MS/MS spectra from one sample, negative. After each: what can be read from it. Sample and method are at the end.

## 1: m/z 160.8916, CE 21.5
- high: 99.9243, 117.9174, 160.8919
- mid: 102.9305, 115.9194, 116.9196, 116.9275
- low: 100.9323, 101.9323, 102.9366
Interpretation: Reads as inorganic or metal-containing ion. The spectrum may be mixed. It comes off at 1308 s.

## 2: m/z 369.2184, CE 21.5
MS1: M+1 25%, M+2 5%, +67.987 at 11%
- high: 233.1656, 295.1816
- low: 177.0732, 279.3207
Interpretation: Tentative composition C22H29N2O3-. This scan alone may not settle the call. It comes off at 1317 s.
Peak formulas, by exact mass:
  m/z 233.1656 C14H21N2O-
  m/z 295.1816 C19H23N2O-

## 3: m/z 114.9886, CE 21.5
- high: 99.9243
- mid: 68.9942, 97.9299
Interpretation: Reads as inorganic or metal-containing ion. This scan alone may not settle the call. The spectrum may be mixed. It comes off at 1310 s.

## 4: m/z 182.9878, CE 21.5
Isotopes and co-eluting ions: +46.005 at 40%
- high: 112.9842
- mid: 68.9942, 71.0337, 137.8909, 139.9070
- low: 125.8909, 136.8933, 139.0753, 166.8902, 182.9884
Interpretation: Reads as inorganic or metal-containing ion. This scan alone may not settle the call. It comes off at 1309 s.

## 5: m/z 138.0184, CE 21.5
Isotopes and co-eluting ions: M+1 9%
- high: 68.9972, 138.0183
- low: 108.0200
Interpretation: Reads as inorganic or metal-containing ion. This scan alone may not settle the call. It comes off at 1311 s.

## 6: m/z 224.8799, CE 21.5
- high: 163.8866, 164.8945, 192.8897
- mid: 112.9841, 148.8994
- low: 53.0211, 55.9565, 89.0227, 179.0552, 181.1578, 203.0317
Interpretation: Reads as inorganic or metal-containing ion. It comes off at 1310 s.

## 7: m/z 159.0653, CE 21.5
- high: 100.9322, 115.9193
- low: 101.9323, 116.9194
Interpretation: Reads as inorganic or metal-containing ion. The spectrum may be mixed. It comes off at 1309 s.

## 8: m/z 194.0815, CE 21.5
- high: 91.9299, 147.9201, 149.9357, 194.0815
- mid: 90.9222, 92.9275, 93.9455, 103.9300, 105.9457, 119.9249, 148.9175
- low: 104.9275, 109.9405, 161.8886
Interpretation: Reads as inorganic or metal-containing ion. The spectrum may be mixed. It comes off at 1320 s.

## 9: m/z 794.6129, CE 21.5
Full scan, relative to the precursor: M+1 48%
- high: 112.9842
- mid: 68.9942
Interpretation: Tentative composition C44H85NNaO9-. Another ion of the same compound would help confirm this. It comes off at 1319 s.

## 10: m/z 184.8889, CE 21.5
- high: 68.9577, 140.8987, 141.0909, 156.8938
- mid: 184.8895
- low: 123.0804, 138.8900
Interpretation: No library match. Formula: undetermined. Mass differences fit CO to 156.8938, CO2 to 140.8987. The spectrum may be mixed. It comes off at 1312 s.

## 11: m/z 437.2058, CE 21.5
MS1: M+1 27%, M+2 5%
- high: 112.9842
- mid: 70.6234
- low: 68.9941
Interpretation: Tentative composition C23H30N2NaO5-. Another ion of the same compound would help confirm this. It comes off at 1318 s.

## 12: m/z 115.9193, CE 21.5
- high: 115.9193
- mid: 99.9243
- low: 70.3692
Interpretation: Reads as inorganic or metal-containing ion. This scan alone may not settle the call. It comes off at 1314 s.

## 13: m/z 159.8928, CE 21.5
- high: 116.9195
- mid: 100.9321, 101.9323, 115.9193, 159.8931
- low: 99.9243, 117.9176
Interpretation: Reads as inorganic or metal-containing ion. The spectrum may be mixed. It comes off at 1309 s.

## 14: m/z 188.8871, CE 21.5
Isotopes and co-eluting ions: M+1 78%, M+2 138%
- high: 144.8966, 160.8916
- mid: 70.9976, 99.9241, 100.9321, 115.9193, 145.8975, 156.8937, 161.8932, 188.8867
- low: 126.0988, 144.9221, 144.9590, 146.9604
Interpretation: Reads as inorganic or metal-containing ion. It comes off at 1312 s.

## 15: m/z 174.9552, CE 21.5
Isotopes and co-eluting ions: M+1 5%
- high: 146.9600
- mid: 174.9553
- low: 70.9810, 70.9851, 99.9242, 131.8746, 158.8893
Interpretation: Reads as inorganic or metal-containing ion. This scan alone may not settle the call. It comes off at 1315 s.

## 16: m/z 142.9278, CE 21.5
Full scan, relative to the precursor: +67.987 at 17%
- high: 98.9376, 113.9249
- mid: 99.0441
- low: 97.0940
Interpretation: Reads as inorganic or metal-containing ion. It comes off at 1318 s.

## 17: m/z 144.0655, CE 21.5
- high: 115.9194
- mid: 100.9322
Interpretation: Reads as inorganic or metal-containing ion. It comes off at 1309 s.

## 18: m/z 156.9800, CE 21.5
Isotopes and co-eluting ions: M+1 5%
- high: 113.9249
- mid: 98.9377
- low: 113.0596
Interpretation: Reads as inorganic or metal-containing ion. It comes off at 1310 s.

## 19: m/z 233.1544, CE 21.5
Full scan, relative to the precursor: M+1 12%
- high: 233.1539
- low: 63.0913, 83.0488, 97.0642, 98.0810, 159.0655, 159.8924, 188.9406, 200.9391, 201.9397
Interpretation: Reads as inorganic or metal-containing ion. This scan alone may not settle the call. It comes off at 1313 s.

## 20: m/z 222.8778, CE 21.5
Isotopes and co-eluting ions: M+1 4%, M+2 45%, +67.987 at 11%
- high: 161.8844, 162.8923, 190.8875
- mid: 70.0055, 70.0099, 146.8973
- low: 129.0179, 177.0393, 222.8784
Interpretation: Reads as inorganic or metal-containing ion. It comes off at 1308 s.

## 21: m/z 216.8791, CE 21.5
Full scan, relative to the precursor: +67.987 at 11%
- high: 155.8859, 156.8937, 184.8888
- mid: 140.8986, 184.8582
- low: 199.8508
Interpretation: Reads as inorganic or metal-containing ion. It comes off at 1310 s.

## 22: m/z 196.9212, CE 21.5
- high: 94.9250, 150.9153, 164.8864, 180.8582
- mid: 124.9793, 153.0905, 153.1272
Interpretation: Reads as inorganic or metal-containing ion. The spectrum may be mixed. It comes off at 1315 s.

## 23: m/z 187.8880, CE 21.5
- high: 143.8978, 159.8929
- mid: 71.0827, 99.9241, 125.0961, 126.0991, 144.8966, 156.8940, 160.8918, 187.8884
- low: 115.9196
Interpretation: Reads as inorganic or metal-containing ion. It comes off at 1312 s.

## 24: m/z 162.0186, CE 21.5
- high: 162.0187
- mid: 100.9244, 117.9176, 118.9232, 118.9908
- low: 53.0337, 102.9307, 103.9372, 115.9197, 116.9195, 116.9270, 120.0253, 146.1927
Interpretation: Reads as inorganic or metal-containing ion. The spectrum may be mixed. It comes off at 1312 s.

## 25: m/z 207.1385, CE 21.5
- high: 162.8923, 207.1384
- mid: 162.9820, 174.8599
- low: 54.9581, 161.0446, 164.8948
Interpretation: Reads as inorganic or metal-containing ion. The spectrum may be mixed. It comes off at 1310 s.

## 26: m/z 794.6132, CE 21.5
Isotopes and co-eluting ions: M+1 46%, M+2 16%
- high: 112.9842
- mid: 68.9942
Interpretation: Tentative composition C44H85NNaO9-. Another ion of the same compound would help confirm this. It comes off at 1308 s.

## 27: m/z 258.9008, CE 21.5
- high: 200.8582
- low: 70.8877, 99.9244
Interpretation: Reads as inorganic or metal-containing ion. This scan alone may not settle the call. It comes off at 1308 s.

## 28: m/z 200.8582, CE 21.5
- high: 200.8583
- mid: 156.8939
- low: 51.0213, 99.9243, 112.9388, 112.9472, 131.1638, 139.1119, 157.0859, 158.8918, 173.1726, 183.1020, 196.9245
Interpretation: Reads as inorganic or metal-containing ion. The spectrum may be mixed. It comes off at 1310 s.

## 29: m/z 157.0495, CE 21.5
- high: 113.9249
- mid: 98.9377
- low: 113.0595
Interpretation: Reads as inorganic or metal-containing ion. The spectrum may be mixed. It comes off at 1312 s.

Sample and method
Organism or sample type: Solanum lycopersicum
Instrument: Thermo Q Exactive Plus Orbitrap
Extract: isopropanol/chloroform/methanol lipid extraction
Method: C30 reversed phase, negative mode
Material: roots
Strain: Moneymaker
Treatment: hypoxia (48 h waterlogging)
This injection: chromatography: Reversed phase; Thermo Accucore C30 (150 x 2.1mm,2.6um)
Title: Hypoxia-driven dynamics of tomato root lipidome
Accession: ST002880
